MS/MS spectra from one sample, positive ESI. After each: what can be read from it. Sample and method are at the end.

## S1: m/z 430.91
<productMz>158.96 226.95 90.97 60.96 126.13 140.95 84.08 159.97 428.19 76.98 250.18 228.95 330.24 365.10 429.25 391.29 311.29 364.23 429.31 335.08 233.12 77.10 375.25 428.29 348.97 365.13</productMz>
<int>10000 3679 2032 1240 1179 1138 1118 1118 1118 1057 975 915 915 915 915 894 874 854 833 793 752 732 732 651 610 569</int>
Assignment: Likely inorganic or metal-containing ion. A better scan would help confirm this. (p = 0.70). RT 11.4 min.

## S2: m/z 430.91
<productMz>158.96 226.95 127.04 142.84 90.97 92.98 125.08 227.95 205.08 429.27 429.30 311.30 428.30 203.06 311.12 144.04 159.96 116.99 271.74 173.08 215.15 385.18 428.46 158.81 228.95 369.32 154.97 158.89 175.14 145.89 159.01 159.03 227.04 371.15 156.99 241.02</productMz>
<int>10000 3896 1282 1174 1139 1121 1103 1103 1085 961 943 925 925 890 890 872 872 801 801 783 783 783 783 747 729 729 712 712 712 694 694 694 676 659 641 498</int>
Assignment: Likely inorganic or metal-containing ion. A better scan would help confirm this. (p = 0.68). RT 11.4 min.

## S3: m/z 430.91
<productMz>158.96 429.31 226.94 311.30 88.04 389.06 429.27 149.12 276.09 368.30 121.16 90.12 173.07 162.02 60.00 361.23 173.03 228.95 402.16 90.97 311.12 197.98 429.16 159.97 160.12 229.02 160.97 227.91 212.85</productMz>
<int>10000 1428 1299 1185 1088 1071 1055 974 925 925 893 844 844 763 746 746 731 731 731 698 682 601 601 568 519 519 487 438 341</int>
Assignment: Likely inorganic or metal-containing ion. A better scan would help confirm this. (p = 0.73). RT 11.5 min.

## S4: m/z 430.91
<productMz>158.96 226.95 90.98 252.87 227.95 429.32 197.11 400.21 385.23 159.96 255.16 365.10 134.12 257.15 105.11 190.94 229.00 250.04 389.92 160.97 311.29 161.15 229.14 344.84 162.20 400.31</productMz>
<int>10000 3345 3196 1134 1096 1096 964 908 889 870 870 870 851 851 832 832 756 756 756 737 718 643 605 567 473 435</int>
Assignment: Likely inorganic or metal-containing ion. A better scan would help confirm this. (p = 0.68). RT 11.6 min.

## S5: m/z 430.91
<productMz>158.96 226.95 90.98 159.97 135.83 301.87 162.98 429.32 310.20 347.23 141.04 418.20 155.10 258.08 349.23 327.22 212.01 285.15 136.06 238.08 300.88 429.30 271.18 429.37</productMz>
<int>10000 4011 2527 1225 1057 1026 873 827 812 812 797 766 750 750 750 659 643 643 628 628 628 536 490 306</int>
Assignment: Likely inorganic or metal-containing ion. (p = 0.80). RT 12.0 min.

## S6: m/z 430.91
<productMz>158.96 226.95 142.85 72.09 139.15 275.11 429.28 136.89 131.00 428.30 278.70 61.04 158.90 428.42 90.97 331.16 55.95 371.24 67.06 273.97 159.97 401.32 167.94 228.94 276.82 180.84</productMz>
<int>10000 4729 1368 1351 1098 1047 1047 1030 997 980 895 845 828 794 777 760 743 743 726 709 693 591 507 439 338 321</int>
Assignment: Likely inorganic or metal-containing ion. A better scan would help confirm this. (p = 0.72). RT 12.4 min.

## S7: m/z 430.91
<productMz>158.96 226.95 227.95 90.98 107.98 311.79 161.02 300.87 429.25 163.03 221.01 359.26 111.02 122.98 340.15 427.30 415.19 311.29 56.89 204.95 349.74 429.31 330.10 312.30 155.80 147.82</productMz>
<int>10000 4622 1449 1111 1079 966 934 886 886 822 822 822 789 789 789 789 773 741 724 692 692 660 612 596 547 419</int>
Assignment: Likely inorganic or metal-containing ion. A better scan would help confirm this. (p = 0.72). RT 12.7 min.

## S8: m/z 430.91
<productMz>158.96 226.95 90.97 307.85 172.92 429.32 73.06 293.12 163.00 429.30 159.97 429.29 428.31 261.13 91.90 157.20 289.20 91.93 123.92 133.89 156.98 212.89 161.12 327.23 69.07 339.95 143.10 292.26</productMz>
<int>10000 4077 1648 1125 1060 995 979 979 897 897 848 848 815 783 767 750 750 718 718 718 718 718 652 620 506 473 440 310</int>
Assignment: Likely inorganic or metal-containing ion. A better scan would help confirm this. (p = 0.58). RT 12.9 min.

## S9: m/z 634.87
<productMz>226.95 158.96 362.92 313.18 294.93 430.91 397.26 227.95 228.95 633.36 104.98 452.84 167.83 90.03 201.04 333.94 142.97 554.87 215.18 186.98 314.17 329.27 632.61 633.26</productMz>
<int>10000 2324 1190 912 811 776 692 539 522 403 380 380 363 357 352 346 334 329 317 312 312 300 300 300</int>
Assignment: Likely inorganic or metal-containing ion. (p = 0.80). RT 12.9 min.

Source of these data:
Source: Pseudomonas aeruginosa
Instrument: maXis
This injection: strain: clinical isolate; method: maXis; extract: crude extract
Title: Pseudomonas aeruginosa clinic isolates crude extraction Dataset
MassIVE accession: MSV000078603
